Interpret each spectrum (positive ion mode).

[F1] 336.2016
95.049 (185, C6H7O+), 109.102 (35), 124.017 (33), 130.065 (398), 163.112 (49, C11H15O+), 176.071 (999, C10H10NO2+), 181.122 (63, C11H17O2+), 189.789 (34), 191.108 (90, C12H15O2+), 222.076 (314), 227.129 (57, C12H19O4+), 283.155 (133, C15H23O5+ (loss of 2 H2O + NH3)), 290.175 (96), 301.165 (101, C15H25O6+ (loss of H2O + NH3))
-> Best ion formula, uncertain: C15H30NO7+. RT 185 s.

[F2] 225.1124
95.049 (283, C6H7O+), 99.044 (227, C5H7O2+), 107.049 (305, C7H7O+), 107.086 (173, C8H11+), 119.086 (185, C9H11+), 133.101 (293, C10H13+ (loss of C2H4O4)), 137.096 (203, C9H13O+ (loss of C3H4O3)), 161.096 (454, C11H13O+ (loss of CH2O2 + H2O)), 171.081 (300, C12H11O+ (loss of 3 H2O)), 179.107 (385, C11H15O2+ (loss of CH2O2)), 189.091 (999, C12H13O2+ (loss of 2 H2O)), 207.102 (436, C12H15O3+ (loss of H2O)), 207.138 (639), 225.112 (343, C12H17O4+ (precursor))
-> C12H17O4+; most likely C12H16O4 as [M+H]+. No structure assigned. RT 179 s.

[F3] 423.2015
107.049 (50, C7H7O+), 131.049 (58, C9H7O+), 133.065 (36), 137.060 (31), 151.075 (34), 161.060 (80, C10H9O2+), 163.076 (176, C10H11O2+), 167.070 (999, C9H11O3+), 177.091 (27), 179.070 (30), 181.086 (42, C10H13O3+), 187.075 (28), 193.086 (187, C11H13O3+), 423.197 (54)
-> [M+H]+ of C22H30O8; best candidate, uncertain: 5,5'-Dimethoxysecoisolariciresinol, COc1cc(CC(CO)C(CO)Cc2cc(OC)c(O)c(OC)c2)cc(OC)c1O. Class: Dibenzylbutane lignans. RT 173 s.
Structure candidates for C22H30O8 [M+H]+, most likely first: 5,5'-Dimethoxysecoisolariciresinol, COc1cc(CC(CO)C(CO)Cc2cc(OC)c(O)c(OC)c2)cc(OC)c1O: 0.56 | COc1cc(CC(O)C(O)CC(O)CCc2cc(OC)c(O)c(OC)c2)ccc1O: 0.04 | other: 0.40

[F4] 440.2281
107.049 (46, C7H7O+), 131.049 (51, C9H7O+), 151.076 (43, C9H11O2+), 161.060 (63, C10H9O2+), 163.076 (179, C10H11O2+), 167.070 (999, C9H11O3+), 177.091 (29), 179.070 (38), 181.086 (56, C10H13O3+), 193.086 (225, C11H13O3+), 233.118 (37), 237.112 (33), 355.154 (66, C21H23O5+ (loss of CH11NO3)), 405.191 (35)
-> [M+NH4]+ of C22H30O8; best candidate, uncertain: 5,5'-Dimethoxysecoisolariciresinol, COc1cc(CC(CO)C(CO)Cc2cc(OC)c(O)c(OC)c2)cc(OC)c1O. Class: Dibenzylbutane lignans. RT 178 s.
Structure candidates for C22H30O8 [M+NH4]+, most likely first: 5,5'-Dimethoxysecoisolariciresinol, COc1cc(CC(CO)C(CO)Cc2cc(OC)c(O)c(OC)c2)cc(OC)c1O: 0.54 | other: 0.46

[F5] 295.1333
93.070 (98, C7H9+), 95.085 (101, C7H11+), 99.044 (102, C5H7O2+), 109.065 (105, C7H9O+), 121.040 (640), 133.065 (247, C9H9O+), 135.080 (190, C9H11O+), 151.076 (113, C9H11O2+), 153.091 (171, C9H13O2+), 163.075 (407, C10H11O2+), 211.076 (98, C14H11O2+ (loss of C5H8O)), 237.091 (763, C16H13O2+ (loss of C3H6O)), 277.155 (999), 295.133 (182, C19H19O3+ (precursor))
-> Best ion formula, uncertain: C19H19O3+. This spectrum alone may not be enough to confirm it. RT 187 s.

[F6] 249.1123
99.044 (141, C5H7O2+), 99.081 (157, C6H11O+), 111.081 (144, C7H11O+), 131.086 (186, C10H11+), 135.081 (140, C9H11O+), 159.081 (213, C11H11O+ (loss of C3H6O3)), 161.096 (165, C11H13O+ (loss of C3H4O3)), 171.117 (183, C13H15+ (loss of CH2O4)), 173.096 (148, C12H13O+ (loss of C2H4O3)), 187.075 (209, C12H11O2+ (loss of C2H6O2)), 189.091 (140, C12H13O2+ (loss of C2H4O2)), 189.127 (229), 231.138 (239), 249.112 (999, C14H17O4+ (precursor))
-> Composition C14H17O4+; not identified further. RT 171 s.

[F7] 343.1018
59.050 (549, C3H7O+), 81.034 (69, C5H5O+), 81.070 (71, C6H9+), 83.050 (120, C5H7O+), 95.049 (69, C6H7O+), 99.044 (106, C5H7O2+), 107.086 (78, C8H11+), 109.065 (98, C7H9O+), 111.081 (80, C7H11O+), 125.096 (76, C8H13O+), 155.070 (80, C8H11O3+), 181.050 (999, C9H9O4+), 289.180 (78), 307.191 (77)
-> Best ion formula, uncertain: C15H19O9+. This ion alone may not settle the call. RT 191 s.

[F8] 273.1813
81.070 (87, C6H9+), 85.065 (106, C5H9O+), 86.097 (156, C5H12N+), 93.070 (124, C7H9+), 107.085 (99, C8H11+), 109.065 (130, C7H9O+), 109.101 (94, C8H13+), 121.101 (94, C9H13+), 160.134 (97, C8H18NO2+), 168.138 (459, C10H18NO+), 194.154 (125, C12H20NO+ (loss of CH5NO3)), 237.161 (999, C13H21N2O2+ (loss of 2 H2O)), 255.172 (377), 273.184 (115, C13H25N2O4+ (precursor))
-> [M+H]+ of C13H24N2O4; best candidate, uncertain: N-octanoylglutamine, CCCCCCCC(=O)NC(CCC(N)=O)C(=O)O. This scan alone may not settle the call. RT 189 s.
Structure candidates for C13H24N2O4 [M+H]+, most likely first: N-octanoylglutamine, CCCCCCCC(=O)NC(CCC(N)=O)C(=O)O: 0.51 | other: 0.49

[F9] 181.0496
65.039 (80, C5H5+), 85.029 (70, C4H5O2+ (loss of C5H4O2)), 93.070 (76, C7H9+ (loss of C2O4)), 95.049 (83, C6H7O+ (loss of C3H2O3)), 105.034 (151, C7H5O+ (loss of C2H4O3)), 121.065 (59), 121.101 (94), 123.081 (88), 125.060 (67, C7H9O2+ (loss of C2O2)), 135.081 (59), 153.055 (66, C8H9O3+ (loss of CO)), 163.076 (121), 171.065 (194), 181.050 (999, C9H9O4+ (precursor))
-> Composition C9H9O4+; not identified further. RT 197 s.

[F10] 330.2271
86.097 (122), 99.044 (258, C5H7O2+), 123.081 (147), 125.096 (336, C8H13O+), 141.091 (133, C8H13O2+), 167.107 (208, C10H15O2+), 209.117 (300), 231.138 (143, C15H19O2+ (loss of C2H13NO3)), 249.149 (311, C15H21O3+ (loss of C2H11NO2)), 259.170 (132, C17H23O2+ (loss of H9NO3)), 267.159 (999, C15H23O4+ (loss of C2H9NO)), 277.180 (137, C17H25O3+ (loss of 2 H2O + NH3)), 295.156 (138), 295.192 (176, C17H27O4+ (loss of H2O + NH3))
-> C17H32NO5+; most likely C17H28O5 as [M+NH4]+. No structure assigned. RT 181 s.

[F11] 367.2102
85.065 (56, C5H9O+), 95.049 (66, C6H7O+), 99.044 (129, C5H7O2+), 107.086 (60, C8H11+), 109.065 (75, C7H9O+), 135.080 (54, C9H11O+), 149.096 (55, C10H13O+), 153.091 (57, C9H13O2+), 165.091 (66, C10H13O2+), 183.102 (78, C10H15O3+), 309.169 (64), 331.191 (67), 349.200 (151, C18H30NaO5+ (loss of H2O)), 367.210 (999, C18H32NaO6+ (precursor))
-> Tentatively the lipid FA 18:2;O4 (C18H32O6, [M+Na]+). RT 185 s.

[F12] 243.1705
57.034 (127, C3H5O+), 59.050 (131, C3H7O+), 67.055 (171, C5H7+), 81.070 (580, C6H9+), 83.086 (228, C6H11+), 93.070 (200, C7H9+), 95.086 (109, C7H11+), 111.081 (139, C7H11O+), 123.117 (999, C9H15+), 133.101 (394, C10H13+), 182.154 (613, C11H20NO+ (loss of CH3NO2)), 187.133 (398, C10H19O3+ (loss of C2H4N2)), 200.165 (296, C11H22NO2+ (loss of HNCO)), 207.138 (149)
-> C12H23N2O3+; most likely C12H22N2O3 as [M+H]+. No structure assigned. This scan alone may not settle the call. RT 190 s.

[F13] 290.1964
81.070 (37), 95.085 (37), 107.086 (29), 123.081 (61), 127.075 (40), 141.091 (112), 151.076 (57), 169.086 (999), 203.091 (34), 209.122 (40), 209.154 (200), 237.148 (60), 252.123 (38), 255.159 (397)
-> C14H28NO5+; most likely C14H24O5 as [M+NH4]+. No structure assigned. Much of the strong signal is not assigned to this ion. RT 193 s.

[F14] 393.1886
61.060 (73), 85.065 (82, C5H9O+), 99.044 (179, C5H7O2+), 104.851 (71), 123.081 (73), 125.097 (131, C8H13O+), 181.050 (256, C9H9O4+), 240.854 (80), 333.169 (153, C19H25O5+ (loss of H5NaO2)), 360.939 (81), 384.294 (77), 393.189 (999, C19H30NaO7+ (precursor))
-> Best ion formula, uncertain: C19H30NaO7+. RT 172 s.

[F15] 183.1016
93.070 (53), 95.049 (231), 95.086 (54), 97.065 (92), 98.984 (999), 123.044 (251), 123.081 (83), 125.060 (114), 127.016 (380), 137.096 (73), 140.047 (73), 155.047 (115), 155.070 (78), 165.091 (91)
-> Composition C10H15O3+; not identified further. Much of the strong signal is not assigned to this ion. RT 177 s.

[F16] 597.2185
78.097 (63), 107.049 (108, C7H7O+), 167.070 (999, C9H11O3+), 181.050 (470, C9H9O4+), 193.076 (78), 195.064 (85), 205.086 (130, C12H13O3+), 213.231 (62), 233.081 (459, C13H13O4+), 235.097 (122, C13H15O4+), 263.093 (67, C14H15O5+), 312.371 (124), 399.144 (88, C22H23O7+), 417.154 (248, C22H25O8+)
-> [M+H]+ of C28H36O14; a weak lead is COc1cc(C(=O)C2COC(c3cc(OC)c(OC4OC(CO)C(O)C(O)C4O)c(OC)c3)C2CO)cc(OC)c1O or something close to it. Class: Lignan glycosides. RT 171 s.

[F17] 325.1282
81.034 (104, C5H5O+), 85.065 (100, C5H9O+), 95.049 (142, C6H7O+), 97.065 (129, C6H9O+), 99.044 (213, C5H7O2+), 107.085 (96, C8H11+), 109.065 (159, C7H9O+), 123.081 (130), 125.096 (104, C8H13O+), 155.070 (85, C8H11O3+), 167.071 (527, C9H11O3+), 181.050 (999, C9H9O4+), 289.181 (86), 307.155 (107)
-> Best ion formula, uncertain: C16H21O7+. RT 170 s.

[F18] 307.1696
99.044 (170, C5H7O2+), 107.049 (999, C7H7O+), 107.086 (123, C8H11+), 109.065 (120, C7H9O+), 121.065 (152, C8H9O+), 131.049 (755, C9H7O+), 133.065 (325, C9H9O+), 147.081 (195, C10H11O+), 159.081 (229, C11H11O+), 173.096 (419, C12H13O+), 187.112 (375, C13H15O+), 187.149 (127, C14H19+), 213.128 (186, C15H17O+ (loss of C6H6O)), 289.181 (138)
-> Composition C21H23O2+; not identified further. This scan alone may not settle the call. RT 204 s.

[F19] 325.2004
81.070 (97, C6H9+), 85.065 (105, C5H9O+), 95.049 (135, C6H7O+), 95.086 (88, C7H11+), 97.065 (110, C6H9O+), 99.044 (244, C5H7O2+), 101.060 (95, C5H9O2+), 107.086 (109, C8H11+), 109.065 (125, C7H9O+), 123.081 (180), 181.050 (255, C9H9O4+), 289.181 (98), 307.156 (106), 325.200 (999, C18H29O5+ (precursor))
-> C18H29O5+; most likely C18H28O5 as [M+H]+. No structure assigned. This scan alone may not settle the call. RT 178 s.

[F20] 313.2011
93.070 (111, C7H9+), 95.086 (113, C7H11+), 99.044 (97, C5H7O2+), 107.086 (94, C8H11+), 109.065 (110, C7H9O+), 111.081 (133, C7H11O+), 121.101 (131, C9H13+), 123.080 (94), 125.060 (120, C7H9O2+), 133.101 (100, C10H13+), 151.039 (999, C8H7O3+), 151.112 (98, C10H15O+), 155.107 (131, C9H15O2+), 167.107 (104, C10H15O2+)
-> Best ion formula, uncertain: C17H29O5+. RT 178 s.

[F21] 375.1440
73.029 (717, C3H5O2+), 137.060 (999, C8H9O2+), 151.075 (259, C9H11O2+), 161.060 (726, C10H9O2+), 167.070 (336, C9H11O3+), 177.091 (256, C11H13O2+), 253.086 (900, C16H13O3+), 270.089 (317, C16H14O4+•), 273.112 (385, C16H17O4+), 285.112 (499, C17H17O4+ (loss of C3H6O3)), 311.091 (379, C18H15O5+ (loss of C2H8O2)), 325.107 (204, C19H17O5+ (loss of CH6O2)), 357.134 (446, C20H21O6+ (loss of H2O)), 375.144 (228, C20H23O7+ (precursor))
-> [M+H]+ of C20H22O7; a weak lead is COc1cc(C2Oc3c(OC)cc(C(=O)CCO)cc3C2CO)ccc1O or something close to it. RT 183 s.
Structure candidates for C20H22O7 [M+H]+, most likely first: COc1cc(C2Oc3c(OC)cc(C(=O)CCO)cc3C2CO)ccc1O: 0.36 | other: 0.64

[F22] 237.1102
81.070 (108, C6H9+), 83.049 (99, C5H7O+), 93.070 (168, C7H9+), 95.049 (131, C6H7O+), 95.086 (115, C7H11+), 107.086 (87, C8H11+), 109.065 (324, C7H9O+), 121.065 (101, C8H9O+), 123.081 (152), 135.081 (93, C9H11O+), 159.117 (97), 179.107 (100, C11H15O2+ (loss of H3NaO2)), 219.138 (149), 237.110 (999, C11H18NaO4+ (precursor))
-> C11H18NaO4+; most likely C11H18O4 as [M+Na]+. No structure assigned. This scan alone may not settle the call. RT 202 s.

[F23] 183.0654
93.070 (125, C7H9+ (loss of C2H2O4)), 95.049 (807, C6H7O+ (loss of C3H4O3)), 95.086 (135, C7H11+ (loss of C2O4)), 97.065 (206, C6H9O+ (loss of C3H2O3)), 98.984 (140), 99.044 (97, C5H7O2+ (loss of C4H4O2)), 99.081 (126, C6H11O+ (loss of C3O3)), 123.044 (999, C7H7O2+ (loss of C2H4O2)), 123.081 (250), 125.060 (181, C7H9O2+ (loss of C2H2O2)), 137.096 (127), 140.047 (273, C7H8O3+•), 155.070 (337, C8H11O3+ (loss of CO)), 165.091 (190)
-> [M+H]+ of C9H10O4, probably Syringaldehyde, COc1cc(C=O)cc(OC)c1O. Class: Phenols. RT 180 s.
Structure candidates for C9H10O4 [M+H]+, most likely first: Syringaldehyde, COc1cc(C=O)cc(OC)c1O: 0.73 | other: 0.27

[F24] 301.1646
93.070 (778, C7H9+), 99.044 (786, C5H7O2+), 101.060 (714, C5H9O2+), 109.065 (506, C7H9O+), 121.065 (549, C8H9O+), 121.101 (999, C9H13+), 139.112 (557, C9H15O+), 163.112 (821, C11H15O+), 181.065 (537), 227.059 (561), 241.087 (705), 245.071 (957), 245.138 (824, C12H21O5+ (loss of C3H4O)), 301.165 (473, C15H25O6+ (precursor))
-> Best ion formula, uncertain: C15H25O6+. This scan alone may not settle the call. RT 173 s.

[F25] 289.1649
67.055 (125, C5H7+), 83.086 (187, C6H11+), 91.054 (188, C7H7+), 105.070 (129, C8H9+), 109.101 (312, C8H13+), 111.081 (188, C7H11O+), 129.091 (222, C7H13O2+), 133.101 (999, C10H13+), 143.086 (124, C11H11+), 151.112 (543, C10H15O+), 161.096 (370, C11H13O+), 179.107 (331, C11H15O2+), 215.128 (324, C11H19O4+ (loss of C3H6O2)), 289.164 (428, C14H25O6+ (precursor))
-> Tentatively the lipid MG 11:2;O2 (C14H24O6, [M+H]+). RT 170 s.

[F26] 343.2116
59.050 (502, C3H7O+), 81.034 (101, C5H5O+), 81.070 (91, C6H9+), 83.049 (97, C5H7O+), 93.070 (78, C7H9+), 95.049 (77, C6H7O+), 95.086 (91, C7H11+), 99.044 (90, C5H7O2+), 111.081 (75, C7H11O+), 125.060 (88, C7H9O2+), 125.096 (79, C8H13O+), 181.050 (999, C9H9O4+), 289.180 (73, C18H25O3+ (loss of 3 H2O)), 307.191 (107, C18H27O4+ (loss of 2 H2O))
-> C18H31O6+; most likely C18H30O6 as [M+H]+. No structure assigned. RT 191 s.

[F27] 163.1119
79.054 (67, C6H7+ (loss of C5H8O)), 81.070 (115, C6H9+ (loss of C5H6O)), 93.070 (165, C7H9+ (loss of C4H6O)), 103.054 (287, C8H7+ (loss of C3H8O)), 105.034 (275, C7H5O+ (loss of C4H10)), 105.070 (109, C8H9+ (loss of C3H6O)), 107.049 (90, C7H7O+ (loss of C4H8)), 107.085 (155, C8H11+ (loss of C3H4O)), 121.065 (75, C8H9O+ (loss of C3H6)), 131.049 (999), 135.080 (96, C9H11O+ (loss of C2H4)), 135.117 (113, C10H15+ (loss of CO)), 145.101 (266, C11H13+ (loss of H2O)), 163.112 (432, C11H15O+ (precursor))
-> Composition C11H15O+; not identified further. RT 193 s.
Structure candidates for C11H16O2 [M+H-H2O]+, most likely first: Dihydroactinidiolide, CC1(C)CCCC2(C)OC(=O)C=C12: 0.04 | 3-hydroxy-3,7-dimethyl-2,3a,4,7a-tetrahydro-1H-inden-5-one, CC1=CC(=O)CC2C1CCC2(C)O: 0.04 | CCC(O)C=CC=CC=CC(C)=O (in silico): 0.03 | other: 0.89

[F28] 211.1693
71.049 (126, C4H7O+), 93.070 (102, C7H9+), 99.044 (165, C5H7O2+), 105.034 (548), 105.070 (185, C8H9+), 107.086 (374, C8H11+), 109.065 (105, C7H9O+), 119.086 (210), 133.101 (156, C10H13+ (loss of C3H10O2)), 135.117 (102, C10H15+ (loss of C3H8O2)), 149.060 (999), 153.091 (332, C9H13O2+ (loss of C4H10)), 175.148 (140, C13H19+ (loss of 2 H2O)), 193.122 (101)
-> C13H23O2+; most likely C13H22O2 as [M+H]+. No structure assigned. RT 189 s.

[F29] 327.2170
71.050 (430, C4H7O+), 95.049 (450, C6H7O+), 99.044 (999, C5H7O2+), 107.086 (539, C8H11+), 109.065 (558, C7H9O+), 121.040 (715), 123.080 (525), 125.096 (547, C8H13O+), 137.060 (971, C8H9O2+), 163.076 (610, C10H11O2+), 163.112 (466, C11H15O+), 205.123 (477), 291.196 (429, C18H27O3+ (loss of 2 H2O)), 309.179 (387)
-> C18H31O5+; most likely C18H30O5 as [M+H]+. No structure assigned. RT 174 s.

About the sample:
Species: Homo sapiens
Instrument: Q Exactive
Material: skin swab
Dataset: Pharm vs Control Skin study
Keywords: Skin, Metabolomics, Drugs
